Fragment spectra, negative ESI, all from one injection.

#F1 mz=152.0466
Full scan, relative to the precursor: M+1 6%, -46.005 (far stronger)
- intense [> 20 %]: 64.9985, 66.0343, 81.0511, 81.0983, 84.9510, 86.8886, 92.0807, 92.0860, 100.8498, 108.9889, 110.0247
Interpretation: Ion formula probably C6H6N3O2-. Some main peaks are unassigned, so the spectrum may be mixed. RT 10.4 min. CE 40.

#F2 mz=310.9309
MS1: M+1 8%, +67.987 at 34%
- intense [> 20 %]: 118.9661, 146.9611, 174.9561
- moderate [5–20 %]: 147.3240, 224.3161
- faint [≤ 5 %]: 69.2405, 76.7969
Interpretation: Reads as inorganic or metal-containing ion. RT 10.4 min. CE 40.

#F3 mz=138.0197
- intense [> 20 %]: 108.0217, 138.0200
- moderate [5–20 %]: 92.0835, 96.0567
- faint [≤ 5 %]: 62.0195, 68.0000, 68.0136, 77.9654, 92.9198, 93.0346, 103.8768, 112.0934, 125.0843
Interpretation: [M-H]- of C6H5NO3; best candidate, uncertain: 4-Nitrophenol, O=[N+]([O-])c1ccc(O)cc1. RT 10.4 min. CE 40.

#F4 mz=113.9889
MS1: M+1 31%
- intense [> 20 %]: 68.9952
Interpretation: Likely Trifluoroacetic acid, O=C(O)C(F)(F)F (C2HF3O2, [M-H]-). Likely class: Carboxylic acids and derivatives. What was isolated is the M+1 isotope of that ion. RT 10.4 min. CE 40.

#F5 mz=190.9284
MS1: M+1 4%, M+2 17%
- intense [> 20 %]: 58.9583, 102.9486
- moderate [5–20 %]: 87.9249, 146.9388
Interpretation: Reads as inorganic or metal-containing ion. RT 10.4 min. CE 40.

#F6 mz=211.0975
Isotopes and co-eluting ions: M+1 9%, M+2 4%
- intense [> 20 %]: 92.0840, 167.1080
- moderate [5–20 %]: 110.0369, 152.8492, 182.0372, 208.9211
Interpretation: C11H15O4-; most likely C11H16O4 as [M-H]-. No structure assigned. A better scan would help confirm this. RT 10.4 min. CE 40.
Peak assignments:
- 167.1080 C10H15O2- (CO2 lost)
- 110.0369 C6H6O2-•

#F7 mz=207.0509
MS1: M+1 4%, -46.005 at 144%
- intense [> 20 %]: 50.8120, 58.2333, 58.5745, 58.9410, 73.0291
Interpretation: Composition C7H11O7-; not identified further. A better scan would help confirm this. Some main peaks are unassigned, so the spectrum may be mixed. RT 10.4 min. CE 40.

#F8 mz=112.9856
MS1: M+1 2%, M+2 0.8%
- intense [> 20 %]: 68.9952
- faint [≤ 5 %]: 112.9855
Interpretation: Likely Trifluoroacetic acid, O=C(O)C(F)(F)F (C2HF3O2, [M-H]-). Likely class: Carboxylic acids and derivatives. RT 10.4 min. CE 40.
Peak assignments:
- 112.9855 C2F3O2- (precursor)
- 68.9952 CF3- (CO2 lost)
Structure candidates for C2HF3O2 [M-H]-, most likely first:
- Trifluoroacetic acid, O=C(O)C(F)(F)F 0.81
- not listed 0.19

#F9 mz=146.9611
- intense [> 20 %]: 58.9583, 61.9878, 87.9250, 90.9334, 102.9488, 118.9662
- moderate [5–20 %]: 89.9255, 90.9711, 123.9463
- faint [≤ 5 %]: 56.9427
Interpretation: Reads as inorganic or metal-containing ion. The spectrum may be mixed. RT 10.4 min. CE 40.

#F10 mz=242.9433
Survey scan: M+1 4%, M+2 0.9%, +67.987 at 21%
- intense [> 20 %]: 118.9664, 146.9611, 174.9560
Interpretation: Reads as inorganic or metal-containing ion. RT 10.4 min. CE 40.

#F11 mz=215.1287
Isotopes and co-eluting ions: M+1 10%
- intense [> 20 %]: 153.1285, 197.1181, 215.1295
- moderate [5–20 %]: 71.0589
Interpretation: C11H19O4-; most likely C11H20O4 as [M-H]-. No structure assigned. Likely class: Fatty Acyls. RT 10.5 min. CE 40.
Peak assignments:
- 215.1295 C11H19O4- (precursor)
- 197.1181 C11H17O3- (H2O lost)
- 153.1285 C10H17O- (CH2O3 lost)
Structure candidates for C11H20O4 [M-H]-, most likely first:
- Undecanedioic acid, O=C(O)CCCCCCCCCC(=O)O 0.30
- CC(=O)CCC(O)CCCCCC(=O)O (in silico) 0.03
- not listed 0.67

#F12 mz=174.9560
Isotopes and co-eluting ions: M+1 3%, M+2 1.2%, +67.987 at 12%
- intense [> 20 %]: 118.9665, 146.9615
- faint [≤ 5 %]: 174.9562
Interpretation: Likely calcium adduct ion: CaC3H3O6-. RT 10.5 min. CE 40.

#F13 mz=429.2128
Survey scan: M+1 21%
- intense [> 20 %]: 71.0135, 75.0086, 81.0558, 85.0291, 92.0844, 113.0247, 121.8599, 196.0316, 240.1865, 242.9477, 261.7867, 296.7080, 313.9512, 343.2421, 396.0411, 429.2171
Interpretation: No annotation. RT 10.5 min. CE 40.

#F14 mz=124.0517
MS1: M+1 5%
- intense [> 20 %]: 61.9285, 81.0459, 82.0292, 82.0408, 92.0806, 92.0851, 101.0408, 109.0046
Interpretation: C5H6N3O-; most likely C5H7N3O as [M-H]-. No structure assigned. RT 10.5 min. CE 40.

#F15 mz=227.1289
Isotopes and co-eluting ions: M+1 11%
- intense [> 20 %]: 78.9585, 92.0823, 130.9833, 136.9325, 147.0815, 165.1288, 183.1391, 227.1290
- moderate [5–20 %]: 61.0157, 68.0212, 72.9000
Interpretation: Composition C12H19O4-; not identified further. RT 10.5 min. CE 40.

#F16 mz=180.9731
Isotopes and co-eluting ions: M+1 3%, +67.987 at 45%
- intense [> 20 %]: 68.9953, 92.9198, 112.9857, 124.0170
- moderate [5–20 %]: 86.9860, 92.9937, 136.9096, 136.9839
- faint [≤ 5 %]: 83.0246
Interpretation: Composition C3HF3NaO4-; not identified further. Another ion of the same compound would help confirm this. RT 10.5 min. CE 40.

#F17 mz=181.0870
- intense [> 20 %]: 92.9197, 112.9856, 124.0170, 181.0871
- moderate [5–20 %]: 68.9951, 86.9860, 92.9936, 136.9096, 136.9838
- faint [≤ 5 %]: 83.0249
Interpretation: C10H13O3-; most likely C10H14O3 as [M-H]-. No structure assigned. The spectrum may be mixed. RT 10.6 min. CE 40.

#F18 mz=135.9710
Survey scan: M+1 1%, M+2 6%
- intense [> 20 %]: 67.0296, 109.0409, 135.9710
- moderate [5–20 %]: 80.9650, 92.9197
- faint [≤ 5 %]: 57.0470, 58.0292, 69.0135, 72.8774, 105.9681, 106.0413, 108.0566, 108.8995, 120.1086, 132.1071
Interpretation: C2H2NO4S-; most likely C2H3NO4S as [M-H]-. No structure assigned. RT 10.6 min. CE 40.

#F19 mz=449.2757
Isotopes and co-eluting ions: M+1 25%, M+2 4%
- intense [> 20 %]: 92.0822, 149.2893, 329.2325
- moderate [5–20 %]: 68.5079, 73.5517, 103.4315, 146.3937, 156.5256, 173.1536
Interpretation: Ion formula probably C22H41O9-. A better scan would help confirm this. Some main peaks are unassigned, so the spectrum may be mixed. RT 10.6 min. CE 40.

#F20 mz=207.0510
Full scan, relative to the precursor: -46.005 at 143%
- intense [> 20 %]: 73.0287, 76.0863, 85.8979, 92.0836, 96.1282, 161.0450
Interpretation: Composition C7H11O7-; not identified further. Some main peaks are unassigned, so the spectrum may be mixed. RT 10.6 min. CE 40.

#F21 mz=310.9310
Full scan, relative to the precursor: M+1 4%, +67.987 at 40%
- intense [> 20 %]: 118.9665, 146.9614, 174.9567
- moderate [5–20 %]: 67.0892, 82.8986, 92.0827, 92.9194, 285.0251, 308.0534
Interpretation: Reads as inorganic or metal-containing ion. A better scan would help confirm this. RT 10.6 min. CE 40.

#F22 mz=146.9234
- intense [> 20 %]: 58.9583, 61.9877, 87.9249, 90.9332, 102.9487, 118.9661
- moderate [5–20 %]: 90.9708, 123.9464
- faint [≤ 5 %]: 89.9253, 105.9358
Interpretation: Reads as inorganic or metal-containing ion. The spectrum may be mixed. RT 10.7 min. CE 40.

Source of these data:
Sample origin: Canis lupus familiaris
Mass spectrometer: Thermo Q Exactive Orbitrap
Study design: Serum metabolomes of diabetic dogs were compared with breed-matched healthy control dogs to test whether they resemble human type 1 diabetes. Untargeted LC-MS was run in positive and negative ion modes.
Material: serum
This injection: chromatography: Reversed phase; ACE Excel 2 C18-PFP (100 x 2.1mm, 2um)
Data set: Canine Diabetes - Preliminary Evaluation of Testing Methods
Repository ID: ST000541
